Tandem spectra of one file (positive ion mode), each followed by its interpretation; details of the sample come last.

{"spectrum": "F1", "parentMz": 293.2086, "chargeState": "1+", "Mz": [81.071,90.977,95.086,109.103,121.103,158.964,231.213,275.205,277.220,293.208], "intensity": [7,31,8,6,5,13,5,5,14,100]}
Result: Ion formula probably C16H30NaO3+. Another ion of the same compound would help confirm this. RT = 315 s

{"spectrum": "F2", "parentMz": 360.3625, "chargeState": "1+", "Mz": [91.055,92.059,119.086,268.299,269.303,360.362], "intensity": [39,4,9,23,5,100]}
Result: The ion is C25H46N+. A better scan would help confirm this. RT = 293 s.
Peak formulas, by exact mass: 91.055 C7H7+; 119.086 C9H11+; 360.362 precursor

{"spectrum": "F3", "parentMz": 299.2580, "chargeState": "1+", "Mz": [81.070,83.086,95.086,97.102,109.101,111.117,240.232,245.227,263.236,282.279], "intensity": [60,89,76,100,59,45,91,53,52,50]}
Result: Ion C18H35O3+, likely [M+H]+ of C18H34O3; structure open. RT = 321 s.
Peak formulas, by exact mass: 81.070 C6H9+; 83.086 C6H11+; 95.086 C7H11+; 97.102 C7H13+; 109.101 C8H13+; 111.117 C8H15+; 245.227 C18H29+ (3 H2O lost)
Candidates for C18H34O3 [M+H]+, with the chance of each: FA 18:1+1O, CCCCCCCCC1OC1CCCCCCCC(=O)O 30%; 10-Oxooctadecanoic acid, CCCCCCCCC(=O)CCCCCCCCC(=O)O 5%; 12-Oxooctadecanoic acid, CCCCCCC(=O)CCCCCCCCCCC(=O)O 4%; none of these 61%

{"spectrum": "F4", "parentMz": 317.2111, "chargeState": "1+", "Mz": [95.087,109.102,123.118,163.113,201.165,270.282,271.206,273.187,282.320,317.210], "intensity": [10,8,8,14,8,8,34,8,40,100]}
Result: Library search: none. No confident formula. By mass alone: 123.118 C9H15+, 109.102 C8H13+, 95.087 C7H11+. RT = 301 s

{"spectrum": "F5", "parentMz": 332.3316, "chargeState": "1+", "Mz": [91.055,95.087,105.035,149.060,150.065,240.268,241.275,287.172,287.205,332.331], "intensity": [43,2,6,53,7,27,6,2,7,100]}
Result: The ion is C23H42N+. RT = 303 s

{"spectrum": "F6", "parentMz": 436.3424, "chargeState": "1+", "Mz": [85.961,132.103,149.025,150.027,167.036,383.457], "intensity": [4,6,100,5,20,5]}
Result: Ion formula probably C26H46NO4+. A better scan would help confirm this. RT = 294 s

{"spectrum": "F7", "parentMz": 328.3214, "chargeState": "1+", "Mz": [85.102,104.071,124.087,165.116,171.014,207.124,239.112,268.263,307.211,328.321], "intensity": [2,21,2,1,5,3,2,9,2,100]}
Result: Ion C20H42NO2+, likely [M+H]+ of C20H41NO2; structure open. RT = 320 s.
Peak formulas, by exact mass: 85.102 C6H13+; 104.071 C4H10NO2+; 328.321 precursor

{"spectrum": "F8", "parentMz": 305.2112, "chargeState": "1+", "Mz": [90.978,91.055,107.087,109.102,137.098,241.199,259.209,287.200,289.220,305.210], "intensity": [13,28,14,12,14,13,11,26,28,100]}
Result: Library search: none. No confident formula. By mass alone: 91.055 C7H7+. Often a marker: 91.055 (benzyl or tropylium); isomers are possible. RT = 306 s

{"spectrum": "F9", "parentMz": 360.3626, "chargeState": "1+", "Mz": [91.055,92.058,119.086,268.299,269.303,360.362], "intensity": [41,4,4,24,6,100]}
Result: The ion is C25H46N+. A better scan would help confirm this. RT = 299 s.
Peak formulas, by exact mass: 91.055 C7H7+; 119.086 C9H11+; 360.362 precursor

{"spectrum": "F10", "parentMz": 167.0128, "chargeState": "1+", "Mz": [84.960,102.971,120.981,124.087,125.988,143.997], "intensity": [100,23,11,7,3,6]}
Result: Reads as inorganic or metal-containing ion. RT = 291 s

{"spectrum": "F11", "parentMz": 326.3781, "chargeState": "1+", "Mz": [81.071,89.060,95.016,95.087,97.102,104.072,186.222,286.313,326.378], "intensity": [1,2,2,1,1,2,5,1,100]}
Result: Tentatively Didecyl-dimethylammonium, CCCCCCCCCC[N+](C)(C)CCCCCCCCCC or a related isomer (C22H48N, [M]+). RT = 309 s

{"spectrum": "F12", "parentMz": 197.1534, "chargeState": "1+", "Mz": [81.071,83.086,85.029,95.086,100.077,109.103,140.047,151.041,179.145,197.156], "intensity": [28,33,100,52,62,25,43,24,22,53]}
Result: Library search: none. No confident formula. By mass alone: 95.086 C7H11+, 85.029 C4H5O2+, 83.086 C6H11+. RT = 298 s

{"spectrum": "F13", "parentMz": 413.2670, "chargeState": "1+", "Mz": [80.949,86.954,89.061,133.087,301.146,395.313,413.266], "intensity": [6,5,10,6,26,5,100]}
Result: The ion is C24H38NaO4+. A better scan would help confirm this. RT = 298 s

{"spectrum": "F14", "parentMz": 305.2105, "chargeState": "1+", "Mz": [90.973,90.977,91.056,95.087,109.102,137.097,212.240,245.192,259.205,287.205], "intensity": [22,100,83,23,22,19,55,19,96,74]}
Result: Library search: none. No confident formula. Precursor loses CH2O2 to 259.205, C2H4O2 to 245.192. By mass alone: 137.097 C9H13O+, 95.087 C7H11+. RT = 293 s

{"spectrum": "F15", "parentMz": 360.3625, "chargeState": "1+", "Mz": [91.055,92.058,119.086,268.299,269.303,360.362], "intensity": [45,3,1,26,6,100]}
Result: Tentatively Cetalkonium, CCCCCCCCCCCCCCCC[N+](C)(C)Cc1ccccc1 or a related isomer (C25H46N, [M]+). RT = 310 s.
Peak formulas, by exact mass: 91.055 C7H7+; 360.362 precursor
Candidates for C25H46N [M]+, with the chance of each: Cetalkonium, CCCCCCCCCCCCCCCC[N+](C)(C)Cc1ccccc1 58%; none of these 42%

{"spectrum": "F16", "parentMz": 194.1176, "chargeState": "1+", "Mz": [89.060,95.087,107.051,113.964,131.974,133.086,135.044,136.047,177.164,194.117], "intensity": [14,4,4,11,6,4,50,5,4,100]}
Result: The ion is C11H16NO2+. A better scan would help confirm this. RT = 313 s.
Peak formulas, by exact mass: 95.087 C7H11+ (C4H5NO2 lost); 135.044 C8H7O2+ (C3H9N lost); 194.117 precursor

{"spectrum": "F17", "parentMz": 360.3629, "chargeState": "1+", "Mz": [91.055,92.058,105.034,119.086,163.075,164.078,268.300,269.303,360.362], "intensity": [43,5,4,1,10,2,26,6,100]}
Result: Tentatively Cetalkonium, CCCCCCCCCCCCCCCC[N+](C)(C)Cc1ccccc1 or a related isomer (C25H46N, [M]+). Class: Benzene and substituted derivatives. RT = 322 s.
Peak formulas, by exact mass: 91.055 C7H7+; 268.300 C18H38N+ (C7H8 lost); 360.362 precursor
Candidates for C25H46N [M]+, with the chance of each: Cetalkonium, CCCCCCCCCCCCCCCC[N+](C)(C)Cc1ccccc1 56%; none of these 44%

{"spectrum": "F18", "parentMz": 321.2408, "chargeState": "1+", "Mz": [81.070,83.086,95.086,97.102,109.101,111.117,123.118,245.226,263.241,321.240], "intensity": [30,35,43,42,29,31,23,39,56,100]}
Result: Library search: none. No confident formula. By mass alone: 111.117 C8H15+, 109.101 C8H13+, 97.102 C7H13+, 95.086 C7H11+, 83.086 C6H11+, 81.070 C6H9+. RT = 321 s

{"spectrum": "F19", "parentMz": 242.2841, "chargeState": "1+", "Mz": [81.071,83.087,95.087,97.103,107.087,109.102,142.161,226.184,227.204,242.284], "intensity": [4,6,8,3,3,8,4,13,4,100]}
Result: Ion formula probably C16H36N+. RT = 301 s

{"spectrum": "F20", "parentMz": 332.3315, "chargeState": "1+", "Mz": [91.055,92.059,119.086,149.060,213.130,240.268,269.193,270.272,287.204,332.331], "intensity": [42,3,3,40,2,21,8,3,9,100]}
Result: Ion formula probably C23H42N+. The call may need more than this one scan. RT = 297 s

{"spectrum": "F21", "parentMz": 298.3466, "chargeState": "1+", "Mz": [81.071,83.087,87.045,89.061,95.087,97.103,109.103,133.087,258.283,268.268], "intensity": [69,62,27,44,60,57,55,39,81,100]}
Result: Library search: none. No confident formula. By mass alone: 87.045 C4H7O2+. RT = 295 s

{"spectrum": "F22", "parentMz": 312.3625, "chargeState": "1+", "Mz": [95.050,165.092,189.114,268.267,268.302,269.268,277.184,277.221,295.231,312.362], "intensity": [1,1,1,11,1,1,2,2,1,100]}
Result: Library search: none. No confident formula. By mass alone: 95.050 C6H7O+. RT = 302 s

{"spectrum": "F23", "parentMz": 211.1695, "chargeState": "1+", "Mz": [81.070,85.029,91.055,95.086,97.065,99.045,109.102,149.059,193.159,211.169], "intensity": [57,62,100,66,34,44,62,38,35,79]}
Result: Ion C13H23O2+, likely [M+H]+ of C13H22O2; structure open. RT = 307 s.
Peak formulas, by exact mass: 81.070 C6H9+; 85.029 C4H5O2+; 91.055 C7H7+; 95.086 C7H11+; 97.065 C6H9O+; 99.045 C5H7O2+; 109.102 C8H13+; 193.159 C13H21O+ (H2O lost); 211.169 precursor

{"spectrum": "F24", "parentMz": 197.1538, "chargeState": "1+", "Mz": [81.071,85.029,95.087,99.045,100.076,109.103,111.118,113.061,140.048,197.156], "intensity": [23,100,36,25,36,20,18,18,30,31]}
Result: The ion is C12H21O2+. A better scan would help confirm this. RT = 293 s

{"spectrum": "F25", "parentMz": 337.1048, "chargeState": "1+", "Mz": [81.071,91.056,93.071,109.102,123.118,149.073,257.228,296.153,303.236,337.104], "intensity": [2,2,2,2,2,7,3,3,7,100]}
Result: Ion formula probably C18H18NaO5+. A better scan would help confirm this. RT = 308 s

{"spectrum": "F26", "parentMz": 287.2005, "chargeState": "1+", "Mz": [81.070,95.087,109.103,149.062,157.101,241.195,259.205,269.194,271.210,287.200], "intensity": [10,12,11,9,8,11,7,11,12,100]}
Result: The ion is C19H27O2+. Possibly formed in the source. RT = 322 s

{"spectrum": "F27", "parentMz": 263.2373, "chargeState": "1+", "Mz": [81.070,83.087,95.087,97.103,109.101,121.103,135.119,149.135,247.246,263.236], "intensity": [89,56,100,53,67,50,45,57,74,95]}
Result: The ion is C18H31O+. RT = 325 s

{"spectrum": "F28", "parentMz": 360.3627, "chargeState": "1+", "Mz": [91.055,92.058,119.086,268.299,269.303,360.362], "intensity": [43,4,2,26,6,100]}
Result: The ion is C25H46N+. A better scan would help confirm this. RT = 305 s.
Peak formulas, by exact mass: 91.055 C7H7+; 360.362 precursor

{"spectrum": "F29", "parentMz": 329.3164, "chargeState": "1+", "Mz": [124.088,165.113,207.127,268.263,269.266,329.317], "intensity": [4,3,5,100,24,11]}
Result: The ion is C19H41N2O2+. A better scan would help confirm this. RT = 296 s

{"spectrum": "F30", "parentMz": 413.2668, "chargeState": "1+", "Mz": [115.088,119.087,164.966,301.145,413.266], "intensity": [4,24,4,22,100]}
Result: The ion is C24H38NaO4+. A better scan would help confirm this. RT = 292 s

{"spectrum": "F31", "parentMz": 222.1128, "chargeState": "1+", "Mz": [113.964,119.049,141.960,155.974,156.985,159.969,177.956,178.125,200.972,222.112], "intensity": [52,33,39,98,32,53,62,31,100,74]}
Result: Ion formula probably C12H16NO3+. The call may need more than this one scan. Much of the strong signal is not assigned to this ion. RT = 294 s

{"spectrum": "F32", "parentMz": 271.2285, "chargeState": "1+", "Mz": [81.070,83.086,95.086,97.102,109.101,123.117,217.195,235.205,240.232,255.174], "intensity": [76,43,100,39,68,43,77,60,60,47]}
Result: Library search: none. No confident formula. By mass alone: 123.117 C9H15+, 109.101 C8H13+, 97.102 C7H13+, 95.086 C7H11+, 83.086 C6H11+, 81.070 C6H9+. RT = 325 s

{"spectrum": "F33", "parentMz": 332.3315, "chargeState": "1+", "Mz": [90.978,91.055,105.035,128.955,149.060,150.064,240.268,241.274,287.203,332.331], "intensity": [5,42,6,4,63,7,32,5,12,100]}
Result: The ion is C23H42N+. RT = 291 s

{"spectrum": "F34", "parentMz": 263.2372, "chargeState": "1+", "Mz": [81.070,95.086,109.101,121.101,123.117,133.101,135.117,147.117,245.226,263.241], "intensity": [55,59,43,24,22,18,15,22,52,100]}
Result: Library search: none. No confident formula. By mass alone: 147.117 C11H15+, 135.117 C10H15+, 133.101 C10H13+, 123.117 C9H15+, 121.101 C9H13+, 109.101 C8H13+, 95.086 C7H11+, 81.070 C6H9+. RT = 319 s

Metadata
Source given for the study: environmental samples
Mass spectrometer: Q Exactive
Sample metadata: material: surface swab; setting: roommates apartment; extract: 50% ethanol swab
Data set: MS Human Habitat Group 4
Keywords: Room, floor, furniture, environment
